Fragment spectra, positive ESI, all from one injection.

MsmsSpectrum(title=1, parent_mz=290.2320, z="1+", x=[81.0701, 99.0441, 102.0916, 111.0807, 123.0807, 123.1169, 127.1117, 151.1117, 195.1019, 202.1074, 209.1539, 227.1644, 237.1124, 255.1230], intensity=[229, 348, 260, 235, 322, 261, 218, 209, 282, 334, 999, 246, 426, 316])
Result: Best ion formula, uncertain: C15H32NO4+. (p = 0.61). RT 2.2 min.
Peaks: 81.0701 = C6H9+; 99.0441 = C5H7O2+ (loss of C10H25NO2); 111.0807 = C7H11O+ (loss of C8H21NO3); 123.1169 = C9H15+ (loss of C6H17NO4); 127.1117 = C8H15O+ (loss of C7H17NO3); 151.1117 = C10H15O+ (loss of C5H17NO3); 209.1539 = C13H21O2+ (loss of C2H11NO2); 227.1644 = C13H23O3+ (loss of C2H9NO)

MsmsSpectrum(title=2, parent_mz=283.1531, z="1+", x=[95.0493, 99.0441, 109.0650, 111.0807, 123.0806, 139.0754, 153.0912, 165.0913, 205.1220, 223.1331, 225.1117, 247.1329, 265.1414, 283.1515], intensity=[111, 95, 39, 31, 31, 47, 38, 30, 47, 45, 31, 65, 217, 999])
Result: Precursor loses 2 H2O to 247.1329, C2H4O2 to 223.1331. No formula scored well. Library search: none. RT 2.2 min.

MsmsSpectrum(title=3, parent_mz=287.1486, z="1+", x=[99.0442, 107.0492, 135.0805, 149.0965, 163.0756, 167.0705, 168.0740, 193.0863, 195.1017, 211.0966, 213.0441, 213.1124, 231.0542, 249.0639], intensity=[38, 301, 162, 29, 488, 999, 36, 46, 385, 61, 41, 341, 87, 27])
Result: C14H23O6+; most likely C14H22O6 as [M+H]+. No structure assigned. (p = 0.85). RT 2.2 min.
Peaks: 107.0492 = C7H7O+ (loss of C7H16O5); 135.0805 = C9H11O+ (loss of C5H12O5); 167.0705 = C9H11O3+ (loss of C5H12O3); 193.0863 = C11H13O3+ (loss of C3H10O3); 195.1017 = C11H15O3+ (loss of C3H8O3); 211.0966 = C11H15O4+ (loss of C3H8O2); 213.1124 = C11H17O4+ (loss of C3H6O2)
Candidates for C14H22O6 [M+H]+, with the chance of each: COc1cc(CCCO)cc(OC)c1OC(CO)CO, p=0.14; other, p=0.86

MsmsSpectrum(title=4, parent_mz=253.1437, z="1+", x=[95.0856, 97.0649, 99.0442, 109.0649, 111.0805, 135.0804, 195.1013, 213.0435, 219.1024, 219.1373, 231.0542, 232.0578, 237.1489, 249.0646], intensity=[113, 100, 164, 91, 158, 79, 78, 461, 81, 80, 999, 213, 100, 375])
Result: Ion formula C14H21O4+; adduct and structure open. A better scan would help confirm this. Much of the strong signal is not assigned to this ion. RT 2.3 min.

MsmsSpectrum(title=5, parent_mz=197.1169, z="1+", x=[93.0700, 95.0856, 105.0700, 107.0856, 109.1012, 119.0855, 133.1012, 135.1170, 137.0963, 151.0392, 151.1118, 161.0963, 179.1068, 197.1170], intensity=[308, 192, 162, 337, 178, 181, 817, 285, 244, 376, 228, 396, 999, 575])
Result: Likely Loliolide, CC1(C)CC(O)CC2(C)OC(=O)C=C12 (C11H16O3, [M+H]+). (p = 0.81). RT 2.3 min.
Peaks: 93.0700 = C7H9+ (loss of C4H8O3); 95.0856 = C7H11+ (loss of C4H6O3); 105.0700 = C8H9+ (loss of C3H8O3); 107.0856 = C8H11+ (loss of C3H6O3); 109.1012 = C8H13+ (loss of C3H4O3); 119.0855 = C9H11+ (loss of C2H6O3); 135.1170 = C10H15+ (loss of CH2O3); 137.0963 = C9H13O+ (loss of C2H4O2); 151.1118 = C10H15O+ (loss of CH2O2); 161.0963 = C11H13O+ (loss of 2 H2O); 179.1068 = C11H15O2+ (loss of H2O); 197.1170 = C11H17O3+ precursor
Candidates for C11H16O3 [M+H]+, with the chance of each: Loliolide, CC1(C)CC(O)CC2(C)OC(=O)C=C12, p=0.81; other, p=0.19

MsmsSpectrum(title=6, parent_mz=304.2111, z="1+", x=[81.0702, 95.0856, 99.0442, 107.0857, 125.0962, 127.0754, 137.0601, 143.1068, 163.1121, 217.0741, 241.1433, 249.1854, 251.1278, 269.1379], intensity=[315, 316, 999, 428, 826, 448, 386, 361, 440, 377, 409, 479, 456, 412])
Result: Tentatively the lipid CAR 8:0;O (C15H29NO5, [M+H]+). A better scan would help confirm this. (p = 0.58). RT 2.4 min.
Peaks: 81.0702 = C6H9+; 95.0856 = C7H11+; 99.0442 = C5H7O2+; 107.0857 = C8H11+ (loss of C7H19NO5); 127.0754 = C7H11O2+ (loss of C8H19NO3); 137.0601 = C8H9O2+ (loss of C7H21NO3); 143.1068 = C8H15O2+ (loss of C7H15NO3); 163.1121 = C11H15O+ (loss of C4H15NO4); 241.1433 = C13H21O4+ (loss of C2H9NO)

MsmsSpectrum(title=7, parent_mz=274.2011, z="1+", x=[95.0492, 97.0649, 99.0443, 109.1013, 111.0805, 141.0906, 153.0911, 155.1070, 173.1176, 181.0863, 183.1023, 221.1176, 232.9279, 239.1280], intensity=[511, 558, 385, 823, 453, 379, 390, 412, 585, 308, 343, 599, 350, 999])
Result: Best ion formula, uncertain: C14H28NO4+. (p = 0.70). RT 2.4 min.
Peaks: 95.0492 = C6H7O+ (loss of C8H21NO3); 97.0649 = C6H9O+ (loss of C8H19NO3); 99.0443 = C5H7O2+ (loss of C9H21NO2); 109.1013 = C8H13+ (loss of C6H15NO4); 111.0805 = C7H11O+ (loss of C7H17NO3); 141.0906 = C8H13O2+ (loss of C6H15NO2); 155.1070 = C9H15O2+ (loss of C5H13NO2); 173.1176 = C9H17O3+ (loss of C5H11NO)

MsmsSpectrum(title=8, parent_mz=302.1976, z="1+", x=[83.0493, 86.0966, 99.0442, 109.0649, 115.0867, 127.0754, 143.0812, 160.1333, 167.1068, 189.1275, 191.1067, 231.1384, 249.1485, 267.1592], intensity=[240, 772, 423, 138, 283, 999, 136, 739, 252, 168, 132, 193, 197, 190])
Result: Best ion formula, uncertain: C15H28NO5+. A better scan would help confirm this. (p = 0.60). RT 2.4 min.
Peaks: 83.0493 = C5H7O+; 86.0966 = C5H12N+; 99.0442 = C5H7O2+; 109.0649 = C7H9O+ (loss of C8H19NO4); 127.0754 = C7H11O2+ (loss of C8H17NO3); 160.1333 = C8H18NO2+ (loss of C7H10O3); 167.1068 = C10H15O2+ (loss of C5H13NO3); 189.1275 = C13H17O+ (loss of C2H11NO4); 191.1067 = C12H15O2+ (loss of C3H13NO3); 231.1384 = C15H19O2+ (loss of H9NO3); 249.1485 = C15H21O3+ (loss of 2 H2O + NH3); 267.1592 = C15H23O4+ (loss of H2O + NH3)

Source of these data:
Sample origin: Homo sapiens
MS platform: Q Exactive
Extract: ethanol-water (9:1)
Method: C18 positive ESI, Q Exactive
Material: vagina
Clinical group: healthy
Data set: Amerindians UrbanizationGradient
Repository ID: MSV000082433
